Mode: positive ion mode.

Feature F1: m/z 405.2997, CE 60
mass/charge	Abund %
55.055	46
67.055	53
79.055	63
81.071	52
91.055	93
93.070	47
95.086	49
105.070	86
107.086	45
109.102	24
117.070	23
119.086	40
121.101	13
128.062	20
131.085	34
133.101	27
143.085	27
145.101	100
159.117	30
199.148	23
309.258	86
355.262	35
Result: [M+H]+ of C25H40O4; a weak lead is methyl (3alpha)-3-hydroxy-12-oxocholan-24-oate, COC(=O)CCC(C)C1CCC2C3CCC4CC(O)CCC4(C)C3CC(=O)C12C or something close to it. Estimated probability 0.58. Observed at 8.7 min.
Fragment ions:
m/z 159.117 C12H15+
m/z 145.101 C11H13+
m/z 143.085 C11H11+
m/z 131.085 C10H11+
m/z 128.062 C10H8+•
m/z 121.101 C9H13+
m/z 119.086 C9H11+
m/z 117.070 C9H9+
m/z 109.102 C8H13+
m/z 107.086 C8H11+
m/z 105.070 C8H9+
m/z 95.086 C7H11+
m/z 93.070 C7H9+
m/z 91.055 C7H7+
m/z 81.071 C6H9+
m/z 79.055 C6H7+
m/z 67.055 C5H7+
m/z 55.055 C4H7+
Chance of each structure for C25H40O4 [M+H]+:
methyl (3alpha)-3-hydroxy-12-oxocholan-24-oate, COC(=O)CCC(C)C1CCC2C3CCC4CC(O)CCC4(C)C3CC(=O)C12C: 0.18
not listed: 0.82

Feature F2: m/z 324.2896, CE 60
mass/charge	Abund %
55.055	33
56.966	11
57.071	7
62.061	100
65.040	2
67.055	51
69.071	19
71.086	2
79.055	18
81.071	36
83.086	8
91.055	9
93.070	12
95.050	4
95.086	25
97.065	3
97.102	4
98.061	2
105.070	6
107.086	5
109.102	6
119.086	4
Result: A weak lead: NAE 18:2, C20H37NO2, [M+H]+. Estimated probability 0.90. Observed at 9.4 min.
Fragment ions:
m/z 109.102 C8H13+
m/z 107.086 C8H11+
m/z 105.070 C8H9+
m/z 97.102 C7H13+
m/z 95.086 C7H11+
m/z 93.070 C7H9+
m/z 91.055 C7H7+
m/z 83.086 C6H11+
m/z 81.071 C6H9+
m/z 79.055 C6H7+
m/z 69.071 C5H9+
m/z 67.055 C5H7+
m/z 62.061 C2H8NO+
m/z 57.071 C4H9+
m/z 55.055 C4H7+

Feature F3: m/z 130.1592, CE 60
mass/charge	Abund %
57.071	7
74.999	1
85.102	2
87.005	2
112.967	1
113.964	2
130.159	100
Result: Tentative composition C8H20N+. Estimated probability 0.57. Observed at 9.3 min.
Fragment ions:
m/z 130.159 C8H20N+ (precursor)
m/z 85.102 C6H13+
m/z 57.071 C4H9+

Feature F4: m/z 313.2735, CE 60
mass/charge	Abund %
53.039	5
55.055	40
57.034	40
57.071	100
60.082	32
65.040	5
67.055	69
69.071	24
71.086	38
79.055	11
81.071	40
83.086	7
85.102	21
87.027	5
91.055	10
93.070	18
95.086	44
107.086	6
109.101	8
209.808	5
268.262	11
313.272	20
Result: Likely the lipid MG 16:0 (C19H38O4, [M+H-H2O]+). Estimated probability 0.87. Observed at 9.0 min.
Fragment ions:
m/z 313.272 C19H37O3+ (precursor)
m/z 109.101 C8H13+
m/z 107.086 C8H11+
m/z 95.086 C7H11+
m/z 93.070 C7H9+
m/z 91.055 C7H7+
m/z 85.102 C6H13+
m/z 83.086 C6H11+
m/z 81.071 C6H9+
m/z 79.055 C6H7+
m/z 71.086 C5H11+
m/z 69.071 C5H9+
m/z 67.055 C5H7+
m/z 65.040 C5H5+
m/z 57.071 C4H9+
m/z 57.034 C3H5O+
m/z 55.055 C4H7+
m/z 53.039 C4H5+

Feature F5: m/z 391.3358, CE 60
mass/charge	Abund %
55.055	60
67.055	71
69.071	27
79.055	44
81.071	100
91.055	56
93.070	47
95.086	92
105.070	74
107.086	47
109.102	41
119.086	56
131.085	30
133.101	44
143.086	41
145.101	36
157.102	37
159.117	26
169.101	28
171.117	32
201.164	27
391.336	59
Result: Tentative composition C29H43+. Estimated probability 0.68. Observed at 9.4 min.
Fragment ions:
m/z 391.336 C29H43+ (precursor)
m/z 201.164 C15H21+
m/z 169.101 C13H13+
m/z 159.117 C12H15+
m/z 157.102 C12H13+
m/z 145.101 C11H13+
m/z 143.086 C11H11+
m/z 133.101 C10H13+
m/z 131.085 C10H11+
m/z 119.086 C9H11+
m/z 109.102 C8H13+
m/z 107.086 C8H11+
m/z 105.070 C8H9+
m/z 95.086 C7H11+
m/z 93.070 C7H9+
m/z 91.055 C7H7+
m/z 81.071 C6H9+
m/z 79.055 C6H7+
m/z 69.071 C5H9+
m/z 67.055 C5H7+
m/z 55.055 C4H7+

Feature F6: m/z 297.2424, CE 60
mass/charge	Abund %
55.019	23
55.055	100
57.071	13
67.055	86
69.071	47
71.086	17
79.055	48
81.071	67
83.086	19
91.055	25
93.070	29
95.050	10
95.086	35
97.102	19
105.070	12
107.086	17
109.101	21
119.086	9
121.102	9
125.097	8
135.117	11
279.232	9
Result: A weak lead: FA 18:2;O, C18H32O3, [M+H]+. Estimated probability 0.67. Observed at 9.1 min.
Fragment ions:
m/z 135.117 C10H15+
m/z 125.097 C8H13O+
m/z 121.102 C9H13+
m/z 119.086 C9H11+
m/z 109.101 C8H13+
m/z 107.086 C8H11+
m/z 105.070 C8H9+
m/z 97.102 C7H13+
m/z 95.086 C7H11+
m/z 95.050 C6H7O+
m/z 93.070 C7H9+
m/z 91.055 C7H7+
m/z 83.086 C6H11+
m/z 81.071 C6H9+
m/z 79.055 C6H7+
m/z 71.086 C5H11+
m/z 69.071 C5H9+
m/z 67.055 C5H7+
m/z 57.071 C4H9+
m/z 55.055 C4H7+
m/z 55.019 C3H3O+

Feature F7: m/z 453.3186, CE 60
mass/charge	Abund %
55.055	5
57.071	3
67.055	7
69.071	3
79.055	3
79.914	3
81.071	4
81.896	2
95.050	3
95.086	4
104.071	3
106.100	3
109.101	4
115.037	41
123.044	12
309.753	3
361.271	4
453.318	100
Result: C24H46NaO6+; most likely C24H46O6 as [M+Na]+. No structure assigned. Estimated probability 0.73. Observed at 8.7 min.
Fragment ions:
m/z 453.318 C24H46NaO6+ (precursor)
m/z 123.044 C7H7O2+
m/z 115.037 C3H8NaO3+
m/z 109.101 C8H13+
m/z 95.086 C7H11+
m/z 95.050 C6H7O+
m/z 81.071 C6H9+
m/z 79.055 C6H7+
m/z 69.071 C5H9+
m/z 67.055 C5H7+
m/z 57.071 C4H9+
m/z 55.055 C4H7+

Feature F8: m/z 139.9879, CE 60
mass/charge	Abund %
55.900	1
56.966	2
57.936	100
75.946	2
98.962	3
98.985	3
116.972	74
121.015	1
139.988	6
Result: Reads as inorganic or metal-containing ion. Estimated probability 0.80. Observed at 9.0 min.

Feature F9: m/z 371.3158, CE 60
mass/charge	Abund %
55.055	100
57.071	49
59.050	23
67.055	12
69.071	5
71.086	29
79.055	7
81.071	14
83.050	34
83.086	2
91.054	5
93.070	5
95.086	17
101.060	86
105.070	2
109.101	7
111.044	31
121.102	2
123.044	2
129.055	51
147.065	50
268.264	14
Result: [M+H]+ of C22H42O4; best candidate, uncertain: Di(2-ethylhexyl) adipate, CCCCC(CC)COC(=O)CCCCC(=O)OCC(CC)CCCC. Class: Fatty Acyls. Estimated probability 0.55. Observed at 9.2 min.
Fragment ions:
m/z 147.065 C6H11O4+
m/z 129.055 C6H9O3+
m/z 111.044 C6H7O2+
m/z 109.101 C8H13+
m/z 101.060 C5H9O2+
m/z 95.086 C7H11+
m/z 93.070 C7H9+
m/z 91.054 C7H7+
m/z 83.050 C5H7O+
m/z 81.071 C6H9+
m/z 79.055 C6H7+
m/z 71.086 C5H11+
m/z 69.071 C5H9+
m/z 67.055 C5H7+
m/z 59.050 C3H7O+
m/z 57.071 C4H9+
m/z 55.055 C4H7+
Chance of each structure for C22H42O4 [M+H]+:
Di(2-ethylhexyl) adipate, CCCCC(CC)COC(=O)CCCCC(=O)OCC(CC)CCCC: 0.55
not listed: 0.45

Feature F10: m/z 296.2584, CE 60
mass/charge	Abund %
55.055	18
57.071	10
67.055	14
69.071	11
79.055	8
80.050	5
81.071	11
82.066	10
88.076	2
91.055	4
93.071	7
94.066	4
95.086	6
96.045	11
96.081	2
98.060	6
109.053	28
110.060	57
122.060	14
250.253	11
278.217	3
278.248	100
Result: Composition C18H34NO2+; not identified further. Estimated probability 0.99. Observed at 9.0 min.
Fragment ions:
m/z 122.060 C7H8NO+
m/z 110.060 C6H8NO+
m/z 109.053 C6H7NO+•
m/z 98.060 C5H8NO+
m/z 96.045 C5H6NO+
m/z 95.086 C7H11+
m/z 94.066 C6H8N+
m/z 93.071 C7H9+
m/z 91.055 C7H7+
m/z 82.066 C5H8N+
m/z 81.071 C6H9+
m/z 80.050 C5H6N+
m/z 79.055 C6H7+
m/z 69.071 C5H9+
m/z 67.055 C5H7+
m/z 57.071 C4H9+
m/z 55.055 C4H7+

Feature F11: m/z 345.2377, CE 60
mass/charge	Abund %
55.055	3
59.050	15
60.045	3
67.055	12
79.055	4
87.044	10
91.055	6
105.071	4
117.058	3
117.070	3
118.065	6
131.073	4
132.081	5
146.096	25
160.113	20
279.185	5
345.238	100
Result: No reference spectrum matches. Formula: undetermined. Low-mass fragments fit 160.113 C11H14N+, 118.065 C8H8N+, 105.071 C8H9+, 91.055 C7H7+, 87.044 C4H7O2+, 79.055 C6H7+, 67.055 C5H7+, 55.055 C4H7+. Often a marker: 91.055 (benzyl or tropylium); isomers are possible. Observed at 9.3 min.

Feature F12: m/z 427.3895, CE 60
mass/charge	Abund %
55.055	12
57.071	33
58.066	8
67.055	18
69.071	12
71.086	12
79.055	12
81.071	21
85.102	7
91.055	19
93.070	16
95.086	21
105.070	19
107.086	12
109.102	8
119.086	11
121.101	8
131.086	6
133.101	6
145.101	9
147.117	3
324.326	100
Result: Tentative composition C25H51N2O3+. A better scan would help confirm this. Estimated probability 0.84. Observed at 8.9 min.
Fragment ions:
m/z 145.101 C11H13+
m/z 133.101 C10H13+
m/z 131.086 C10H11+
m/z 121.101 C9H13+
m/z 119.086 C9H11+
m/z 109.102 C8H13+
m/z 107.086 C8H11+
m/z 105.070 C8H9+
m/z 95.086 C7H11+
m/z 93.070 C7H9+
m/z 91.055 C7H7+
m/z 85.102 C6H13+
m/z 81.071 C6H9+
m/z 79.055 C6H7+
m/z 71.086 C5H11+
m/z 69.071 C5H9+
m/z 67.055 C5H7+
m/z 58.066 C3H8N+
m/z 57.071 C4H9+
m/z 55.055 C4H7+
Chance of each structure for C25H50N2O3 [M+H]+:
carboxymethyl-dimethyl-[3-(octadecanoylamino)propyl]azanium, CCCCCCCCCCCCCCCCCC(=O)NCCC[N+](C)(C)CC(=O)[O-]: 0.12
not listed: 0.88

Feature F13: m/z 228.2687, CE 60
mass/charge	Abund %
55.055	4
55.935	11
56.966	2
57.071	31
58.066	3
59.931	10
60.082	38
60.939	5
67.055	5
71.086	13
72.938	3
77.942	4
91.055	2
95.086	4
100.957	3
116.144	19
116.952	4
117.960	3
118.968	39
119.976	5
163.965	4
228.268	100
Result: Tentative composition C15H34N+. Estimated probability 0.81. Observed at 8.6 min.
Fragment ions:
m/z 228.268 C15H34N+ (precursor)
m/z 116.144 C7H18N+
m/z 71.086 C5H11+
m/z 60.082 C3H10N+
m/z 58.066 C3H8N+
m/z 57.071 C4H9+
m/z 55.055 C4H7+

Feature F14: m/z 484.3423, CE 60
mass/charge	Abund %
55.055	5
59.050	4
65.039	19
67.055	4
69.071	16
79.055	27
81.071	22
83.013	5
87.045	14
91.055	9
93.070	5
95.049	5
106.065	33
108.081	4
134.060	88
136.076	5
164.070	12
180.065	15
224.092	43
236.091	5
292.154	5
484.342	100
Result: Tentative composition C30H46NO4+. Estimated probability 0.83. Observed at 8.6 min.
Fragment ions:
m/z 484.342 C30H46NO4+ (precursor)
m/z 224.092 C11H14NO4+
m/z 136.076 C8H10NO+
m/z 134.060 C8H8NO+
m/z 108.081 C7H10N+
m/z 106.065 C7H8N+
m/z 95.049 C6H7O+
m/z 93.070 C7H9+
m/z 91.055 C7H7+
m/z 87.045 C4H7O2+
m/z 83.013 C4H3O2+
m/z 81.071 C6H9+
m/z 79.055 C6H7+
m/z 69.071 C5H9+
m/z 67.055 C5H7+
m/z 65.039 C5H5+
m/z 59.050 C3H7O+
m/z 55.055 C4H7+

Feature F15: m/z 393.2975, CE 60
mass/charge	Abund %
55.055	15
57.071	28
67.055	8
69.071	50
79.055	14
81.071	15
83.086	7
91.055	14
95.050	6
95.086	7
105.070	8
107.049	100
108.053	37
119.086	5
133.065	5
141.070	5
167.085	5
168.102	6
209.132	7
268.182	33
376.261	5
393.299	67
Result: C22H42NaO4+; most likely C22H42O4 as [M+Na]+. No structure assigned. A better scan would help confirm this. Estimated probability 0.76. Observed at 9.2 min.
Fragment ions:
m/z 393.299 C22H42NaO4+ (precursor)
m/z 133.065 C9H9O+
m/z 119.086 C9H11+
m/z 107.049 C7H7O+
m/z 105.070 C8H9+
m/z 95.086 C7H11+
m/z 95.050 C6H7O+
m/z 91.055 C7H7+
m/z 83.086 C6H11+
m/z 81.071 C6H9+
m/z 79.055 C6H7+
m/z 69.071 C5H9+
m/z 67.055 C5H7+
m/z 57.071 C4H9+
m/z 55.055 C4H7+

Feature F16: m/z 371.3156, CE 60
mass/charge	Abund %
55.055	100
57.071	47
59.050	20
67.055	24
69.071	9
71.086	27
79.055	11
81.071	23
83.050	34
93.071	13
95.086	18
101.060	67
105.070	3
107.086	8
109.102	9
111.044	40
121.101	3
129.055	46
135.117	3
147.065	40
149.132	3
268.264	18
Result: [M+H]+ of C22H42O4; best candidate, uncertain: Di(2-ethylhexyl) adipate, CCCCC(CC)COC(=O)CCCCC(=O)OCC(CC)CCCC. Estimated probability 0.54. Observed at 8.8 min.
Fragment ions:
m/z 147.065 C6H11O4+
m/z 129.055 C6H9O3+
m/z 111.044 C6H7O2+
m/z 109.102 C8H13+
m/z 107.086 C8H11+
m/z 101.060 C5H9O2+
m/z 95.086 C7H11+
m/z 93.071 C7H9+
m/z 83.050 C5H7O+
m/z 81.071 C6H9+
m/z 79.055 C6H7+
m/z 71.086 C5H11+
m/z 69.071 C5H9+
m/z 67.055 C5H7+
m/z 59.050 C3H7O+
m/z 57.071 C4H9+
m/z 55.055 C4H7+
Chance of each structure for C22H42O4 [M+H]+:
Di(2-ethylhexyl) adipate, CCCCC(CC)COC(=O)CCCCC(=O)OCC(CC)CCCC: 0.54
not listed: 0.46

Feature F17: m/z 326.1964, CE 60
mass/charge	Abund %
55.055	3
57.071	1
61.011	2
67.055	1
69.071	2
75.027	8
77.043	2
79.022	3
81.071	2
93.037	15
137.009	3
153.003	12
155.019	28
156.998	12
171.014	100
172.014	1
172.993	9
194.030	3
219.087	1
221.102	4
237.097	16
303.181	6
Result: Tentative composition C17H28NO5+. The call may need more than this one scan. Much of the strong signal is not assigned to this ion. Observed at 9.1 min.

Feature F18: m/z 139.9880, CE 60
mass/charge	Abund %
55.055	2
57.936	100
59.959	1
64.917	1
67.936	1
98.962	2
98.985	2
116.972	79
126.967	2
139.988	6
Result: Reads as inorganic or metal-containing ion. Estimated probability 0.80. Observed at 9.5 min.

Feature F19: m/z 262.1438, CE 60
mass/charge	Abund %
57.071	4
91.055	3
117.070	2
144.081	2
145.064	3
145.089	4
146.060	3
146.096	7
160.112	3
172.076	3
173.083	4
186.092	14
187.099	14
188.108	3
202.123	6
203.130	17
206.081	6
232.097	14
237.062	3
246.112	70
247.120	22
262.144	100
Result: C15H20NO3+; most likely C15H19NO3 as [M+H]+. No structure assigned. Observed at 8.6 min.

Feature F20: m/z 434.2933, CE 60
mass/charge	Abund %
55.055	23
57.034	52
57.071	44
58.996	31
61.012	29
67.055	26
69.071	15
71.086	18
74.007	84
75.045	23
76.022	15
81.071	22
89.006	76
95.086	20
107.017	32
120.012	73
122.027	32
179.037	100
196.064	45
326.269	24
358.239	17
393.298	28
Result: Tentative composition C22H44NO5S+. Class: Carboxylic acids and derivatives. Estimated probability 0.89. Observed at 9.0 min.
Fragment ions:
m/z 326.269 C19H36NO3+
m/z 196.064 C6H14NO4S+
m/z 122.027 C3H8NO2S+
m/z 120.012 C3H6NO2S+
m/z 107.017 C3H7O2S+
m/z 95.086 C7H11+
m/z 89.006 C3H5OS+
m/z 81.071 C6H9+
m/z 76.022 C2H6NS+
m/z 75.045 C3H7O2+
m/z 74.007 C2H4NS+
m/z 71.086 C5H11+
m/z 69.071 C5H9+
m/z 67.055 C5H7+
m/z 61.012 C2H5S+
m/z 58.996 C2H3S+
m/z 57.071 C4H9+
m/z 57.034 C3H5O+
m/z 55.055 C4H7+

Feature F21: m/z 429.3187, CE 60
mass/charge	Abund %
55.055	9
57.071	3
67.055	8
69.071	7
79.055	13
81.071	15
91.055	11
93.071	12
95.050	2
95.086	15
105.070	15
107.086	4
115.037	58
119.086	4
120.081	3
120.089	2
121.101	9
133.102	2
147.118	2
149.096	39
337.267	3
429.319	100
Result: C22H46NaO6+; most likely C22H46O6 as [M+Na]+. No structure assigned. Estimated probability 0.75. Observed at 9.4 min.
Fragment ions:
m/z 429.319 C22H46NaO6+ (precursor)
m/z 149.096 C10H13O+
m/z 147.118 C11H15+
m/z 133.102 C10H13+
m/z 121.101 C9H13+
m/z 119.086 C9H11+
m/z 115.037 C3H8NaO3+
m/z 107.086 C8H11+
m/z 105.070 C8H9+
m/z 95.086 C7H11+
m/z 95.050 C6H7O+
m/z 93.071 C7H9+
m/z 91.055 C7H7+
m/z 81.071 C6H9+
m/z 79.055 C6H7+
m/z 69.071 C5H9+
m/z 67.055 C5H7+
m/z 57.071 C4H9+
m/z 55.055 C4H7+

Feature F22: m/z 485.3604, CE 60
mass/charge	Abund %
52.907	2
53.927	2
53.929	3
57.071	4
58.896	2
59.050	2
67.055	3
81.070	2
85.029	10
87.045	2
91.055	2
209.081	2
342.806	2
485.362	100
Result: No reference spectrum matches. Formula: undetermined. Low-mass fragments fit 91.055 C7H7+, 87.045 C4H7O2+, 85.029 C4H5O2+, 81.070 C6H9+, 67.055 C5H7+. Often a marker: 91.055 (benzyl or tropylium); isomers are possible. Observed at 9.4 min.

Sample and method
Organism: Rattus norvegicus
MS platform: Thermo Q Exactive Orbitrap
Run details: health: CCl4-induced liver fibrosis; treatment: Rhododendron molle extract; time: 2 weeks; material: feces; dose: 0.07875 g/kg body weight; chromatography: Reversed phase; ACQUITY UPLC HSS T3 (100 x 2.1mm, 1.8um)
Project: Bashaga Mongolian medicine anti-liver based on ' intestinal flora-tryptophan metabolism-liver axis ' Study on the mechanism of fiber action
